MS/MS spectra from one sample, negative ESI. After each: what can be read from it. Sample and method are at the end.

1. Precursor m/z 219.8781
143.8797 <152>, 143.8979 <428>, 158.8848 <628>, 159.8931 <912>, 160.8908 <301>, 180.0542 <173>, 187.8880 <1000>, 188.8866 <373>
Likely inorganic or metal-containing ion. (p = 0.80). Eluted at 835 s. Collision energy 21.5.

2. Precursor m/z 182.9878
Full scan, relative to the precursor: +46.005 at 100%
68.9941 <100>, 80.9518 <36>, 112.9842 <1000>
Likely inorganic or metal-containing ion. A better scan would help confirm this. (p = 0.78). Eluted at 836 s. Collision energy 21.5.

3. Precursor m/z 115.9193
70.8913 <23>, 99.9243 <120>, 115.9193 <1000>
Likely inorganic or metal-containing ion. A better scan would help confirm this. (p = 0.78). Eluted at 836 s. Collision energy 21.5.

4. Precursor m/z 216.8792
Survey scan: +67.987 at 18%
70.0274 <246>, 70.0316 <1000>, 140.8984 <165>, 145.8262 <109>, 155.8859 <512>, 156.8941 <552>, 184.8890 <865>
Likely inorganic or metal-containing ion. (p = 0.80). Eluted at 837 s. Collision energy 21.5.

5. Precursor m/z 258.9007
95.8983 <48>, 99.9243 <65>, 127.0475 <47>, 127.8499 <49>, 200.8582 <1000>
Likely inorganic or metal-containing ion. (p = 0.65). Eluted at 837 s. Collision energy 21.5.

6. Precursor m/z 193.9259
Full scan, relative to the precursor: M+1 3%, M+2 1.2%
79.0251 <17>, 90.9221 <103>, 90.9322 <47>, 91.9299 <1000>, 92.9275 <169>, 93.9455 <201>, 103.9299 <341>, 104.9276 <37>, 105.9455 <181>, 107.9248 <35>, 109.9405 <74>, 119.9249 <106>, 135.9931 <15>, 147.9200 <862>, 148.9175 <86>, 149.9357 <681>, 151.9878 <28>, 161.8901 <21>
Likely inorganic or metal-containing ion. (p = 0.80). Eluted at 837 s. Collision energy 21.5.

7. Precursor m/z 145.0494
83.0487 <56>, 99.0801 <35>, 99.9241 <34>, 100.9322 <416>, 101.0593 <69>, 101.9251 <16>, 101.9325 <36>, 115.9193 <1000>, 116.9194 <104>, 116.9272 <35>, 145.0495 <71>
Likely inorganic or metal-containing ion. (p = 0.80) The spectrum may be mixed. Eluted at 837 s. Collision energy 21.5.

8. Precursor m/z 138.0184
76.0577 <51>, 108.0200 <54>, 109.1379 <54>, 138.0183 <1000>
Likely inorganic or metal-containing ion. A better scan would help confirm this. (p = 0.78). Eluted at 838 s. Collision energy 21.5.

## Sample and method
Organism or sample type: Solanum lycopersicum
Instrument: Thermo Q Exactive Plus Orbitrap
Preparation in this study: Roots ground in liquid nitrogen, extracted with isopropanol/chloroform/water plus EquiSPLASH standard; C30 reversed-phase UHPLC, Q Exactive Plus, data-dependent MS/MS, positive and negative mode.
Strain: Moneymaker
Method: C30 reversed phase, negative mode
Material: roots
Extract: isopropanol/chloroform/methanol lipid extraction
Treatment: hypoxia (48 h waterlogging)
Data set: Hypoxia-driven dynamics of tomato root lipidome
